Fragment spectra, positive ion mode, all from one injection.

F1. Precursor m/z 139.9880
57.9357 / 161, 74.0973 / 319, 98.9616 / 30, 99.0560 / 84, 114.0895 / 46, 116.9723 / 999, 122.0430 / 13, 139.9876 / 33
Reads as inorganic or metal-containing ion. This scan alone may not settle the call. Observed at 5.7 min.

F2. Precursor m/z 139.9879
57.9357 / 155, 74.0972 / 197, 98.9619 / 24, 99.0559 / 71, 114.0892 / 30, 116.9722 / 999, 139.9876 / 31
Reads as inorganic or metal-containing ion. This scan alone may not settle the call. Observed at 5.7 min.

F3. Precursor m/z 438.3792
57.0708 / 19, 71.0862 / 16, 87.0445 / 14, 89.0604 / 999, 107.0705 / 31, 133.0861 / 541, 151.0967 / 51 [C6H15O4+], 177.1120 / 60, 195.1226 / 17, 239.1490 / 945 [C10H23O6+ (C13H29N lost)], 383.2542 / 13, 383.2951 / 26, 421.3536 / 70 [C23H49O6+ (NH3 lost)]
C23H52NO6+; most likely C23H48O6 as [M+NH4]+. No structure assigned. Likely class: Organooxygen compounds. Observed at 5.7 min.
Candidates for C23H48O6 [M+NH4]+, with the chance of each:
  2-[2-[2-[2-(2-tridecoxyethoxy)ethoxy]ethoxy]ethoxy]ethanol, CCCCCCCCCCCCCOCCOCCOCCOCCOCCO 0.20
  CCCCCCCCCCCC(C)OCCOCCOCCOCCOCCO (in silico) 0.11
  something else 0.69

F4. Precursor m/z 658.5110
87.0447 / 106 [C4H7O2+], 89.0604 / 999 [C4H9O2+], 133.0862 / 519 [C6H13O3+], 177.1121 / 125 [C8H17O4+], 221.7599 / 15, 383.2761 / 57, 383.3229 / 60, 459.2809 / 462 [C20H43O11+ (C13H29N lost)], 658.5117 / 370 [C33H72NO11+ (precursor)]
C33H72NO11+; most likely C33H68O11 as [M+NH4]+. No structure assigned. Likely class: Organooxygen compounds. Observed at 5.7 min.
Candidates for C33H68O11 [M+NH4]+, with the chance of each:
  C13-Alcohol-10-ethoxylate, CCCCCCCCCCCCCOCCOCCOCCOCCOCCOCCOCCOCCOCCOCCO 0.23
  CCCCCCCCCCCC(C)OCCOCCOCCOCCOCCOCCOCCOCCOCCOCCO 0.20
  CC(C)CCCCCCCCCCOCCOCCOCCOCCOCCOCCOCCOCCOCCOCCO 0.05
  something else 0.52

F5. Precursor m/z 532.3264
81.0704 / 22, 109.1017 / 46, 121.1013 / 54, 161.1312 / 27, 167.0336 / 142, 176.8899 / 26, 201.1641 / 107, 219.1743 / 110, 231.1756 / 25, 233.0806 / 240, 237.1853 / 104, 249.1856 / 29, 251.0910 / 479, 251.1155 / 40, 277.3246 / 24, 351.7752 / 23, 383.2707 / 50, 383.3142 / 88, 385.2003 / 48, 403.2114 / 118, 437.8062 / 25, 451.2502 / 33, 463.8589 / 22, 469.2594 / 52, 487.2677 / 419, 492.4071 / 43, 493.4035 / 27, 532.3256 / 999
Mass differences fit C2H7N to 487.2677. By mass alone: 121.1013 C9H13+, 109.1017 C8H13+. Observed at 5.6 min.

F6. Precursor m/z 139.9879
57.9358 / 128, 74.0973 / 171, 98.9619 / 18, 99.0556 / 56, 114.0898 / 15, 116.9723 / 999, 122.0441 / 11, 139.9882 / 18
Reads as inorganic or metal-containing ion. This scan alone may not settle the call. Observed at 5.6 min.

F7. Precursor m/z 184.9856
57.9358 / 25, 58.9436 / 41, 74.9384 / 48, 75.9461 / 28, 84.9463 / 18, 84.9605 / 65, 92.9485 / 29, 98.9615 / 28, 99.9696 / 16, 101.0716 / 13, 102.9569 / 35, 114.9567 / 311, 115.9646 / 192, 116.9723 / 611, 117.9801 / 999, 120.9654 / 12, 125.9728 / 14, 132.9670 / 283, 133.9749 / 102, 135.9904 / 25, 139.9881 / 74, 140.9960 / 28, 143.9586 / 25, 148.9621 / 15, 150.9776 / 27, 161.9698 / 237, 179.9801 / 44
Reads as inorganic or metal-containing ion. Observed at 5.6 min.

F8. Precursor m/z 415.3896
55.0767 / 50, 65.9358 / 50, 66.9827 / 53, 67.0550 / 71 [C5H7+], 69.0708 / 66 [C5H9+], 81.0707 / 125 [C6H9+], 83.0862 / 114 [C6H11+], 95.0861 / 133 [C7H11+], 97.1015 / 73 [C7H13+], 107.0860 / 64 [C8H11+], 109.1017 / 100 [C8H13+], 142.1596 / 213 [C9H20N+], 147.1165 / 84 [C11H15+], 153.8741 / 56, 210.1850 / 106 [C13H24NO+], 292.9124 / 60, 303.0775 / 88, 319.3015 / 119 [C22H39O+ (C2H12N2O2 lost)], 336.3258 / 999 [C22H42NO+ (C2H9NO2 lost)]
Ion formula probably C24H51N2O3+. Another ion of the same compound would help confirm this. Observed at 5.6 min.

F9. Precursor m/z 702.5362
87.0446 / 42 [C4H7O2+], 89.0603 / 999 [C4H9O2+], 133.0859 / 484 [C6H13O3+], 177.1121 / 153 [C8H17O4+], 204.9626 / 20, 221.1373 / 22, 223.7823 / 23, 383.2583 / 68 [C25H35O3+], 383.3047 / 77, 474.2417 / 25, 503.3065 / 466 [C22H47O12+ (C13H29N lost)], 702.5353 / 517 [C35H76NO12+ (precursor)]
C35H76NO12+; most likely C35H72O12 as [M+NH4]+. No structure assigned. Likely class: Organooxygen compounds. Observed at 5.7 min.
Candidates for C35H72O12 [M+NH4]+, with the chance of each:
  CCCCCCCCCCCCCOCCOCCOCCOCCOCCOCCOCCOCCOCCOCCOCCO 0.46
  CC(C)CCCCCCCCCCOCCOCCOCCOCCOCCOCCOCCOCCOCCOCCOCCO 0.04
  something else 0.50

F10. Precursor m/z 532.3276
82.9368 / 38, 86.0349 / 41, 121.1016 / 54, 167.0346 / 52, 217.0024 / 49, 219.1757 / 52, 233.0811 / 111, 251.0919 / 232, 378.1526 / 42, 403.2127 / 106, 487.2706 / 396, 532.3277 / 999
Mass differences fit C2H7N to 487.2706. By mass alone: 121.1016 C9H13+. Observed at 5.6 min.

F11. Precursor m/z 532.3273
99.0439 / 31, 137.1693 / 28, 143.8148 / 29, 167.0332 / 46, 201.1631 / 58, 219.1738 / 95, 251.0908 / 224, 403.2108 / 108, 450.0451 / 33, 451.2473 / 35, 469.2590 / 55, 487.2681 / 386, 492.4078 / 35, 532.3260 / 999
Formula candidates: C30H46NO7+ 0.70. Assuming C30H46NO7+: fragment formulas: 487.2681 C28H39O7+, 469.2590 C28H37O6+, 451.2473 C28H35O5+, 403.2108 C23H31O6+, 251.0908 C13H15O5+, 219.1738 C15H23O+, 99.0439 C5H7O2+. Observed at 5.7 min.

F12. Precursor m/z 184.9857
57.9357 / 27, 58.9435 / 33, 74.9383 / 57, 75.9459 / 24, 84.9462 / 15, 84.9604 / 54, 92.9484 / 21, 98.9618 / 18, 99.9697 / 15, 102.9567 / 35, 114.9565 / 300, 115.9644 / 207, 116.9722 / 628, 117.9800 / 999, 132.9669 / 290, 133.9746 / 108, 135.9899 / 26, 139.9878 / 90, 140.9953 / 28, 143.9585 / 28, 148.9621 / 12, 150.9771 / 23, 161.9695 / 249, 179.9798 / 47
Reads as inorganic or metal-containing ion. Observed at 5.7 min.

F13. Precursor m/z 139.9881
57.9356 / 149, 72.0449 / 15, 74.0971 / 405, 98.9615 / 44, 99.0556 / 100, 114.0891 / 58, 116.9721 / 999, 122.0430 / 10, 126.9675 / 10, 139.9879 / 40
Reads as inorganic or metal-containing ion. This scan alone may not settle the call. Observed at 5.6 min.

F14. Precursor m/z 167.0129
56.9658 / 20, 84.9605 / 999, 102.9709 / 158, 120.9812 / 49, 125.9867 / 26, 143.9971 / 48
Reads as inorganic or metal-containing ion. Observed at 5.7 min.

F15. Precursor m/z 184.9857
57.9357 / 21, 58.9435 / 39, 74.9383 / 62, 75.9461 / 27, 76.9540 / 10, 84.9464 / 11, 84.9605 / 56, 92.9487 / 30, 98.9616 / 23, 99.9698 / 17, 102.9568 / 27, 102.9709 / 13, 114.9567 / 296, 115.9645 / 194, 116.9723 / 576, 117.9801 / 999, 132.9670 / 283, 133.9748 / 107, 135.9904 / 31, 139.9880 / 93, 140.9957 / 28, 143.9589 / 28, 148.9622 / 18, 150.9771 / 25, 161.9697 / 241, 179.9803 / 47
Reads as inorganic or metal-containing ion. Observed at 5.7 min.

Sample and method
Source: Eucalyptus camaldulensis
Mass spectrometer: Q Exactive
Study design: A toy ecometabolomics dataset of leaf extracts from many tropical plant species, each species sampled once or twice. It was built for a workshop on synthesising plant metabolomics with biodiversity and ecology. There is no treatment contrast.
Extract: ethyl acetate (100%)
Method: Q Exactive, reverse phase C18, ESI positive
Material: leaves
Data set: sdiv ecometabolomics toydataset
